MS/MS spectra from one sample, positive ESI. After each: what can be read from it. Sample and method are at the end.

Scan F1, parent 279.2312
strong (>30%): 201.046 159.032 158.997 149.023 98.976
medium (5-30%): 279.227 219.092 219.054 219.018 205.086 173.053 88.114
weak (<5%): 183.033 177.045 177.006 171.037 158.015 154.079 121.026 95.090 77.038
Tentative composition C18H31O2+. This spectrum alone may not be enough to confirm it. Some main peaks are unassigned, so the spectrum may be mixed. It comes off at 210 s.

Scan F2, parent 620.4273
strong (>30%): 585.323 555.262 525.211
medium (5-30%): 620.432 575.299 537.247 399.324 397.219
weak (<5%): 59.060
Tentative composition C32H63NO8P+. A better scan would help confirm this. It comes off at 217 s.

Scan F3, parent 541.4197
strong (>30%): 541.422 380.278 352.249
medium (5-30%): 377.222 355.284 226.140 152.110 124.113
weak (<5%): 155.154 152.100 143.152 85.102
By mass alone: 155.154 C9H19N2+, 124.113 C8H14N+. Candidate ion formulas, none certain: C30H57N2O6+ (score 0.27, explains 72%). It comes off at 222 s.

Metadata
Species: Homo sapiens
Sample metadata: material: plasma; treatment: peak exercise; method: reversed-phase LC-MS, positive mode, QTOF; clinical group: healthy control
Project: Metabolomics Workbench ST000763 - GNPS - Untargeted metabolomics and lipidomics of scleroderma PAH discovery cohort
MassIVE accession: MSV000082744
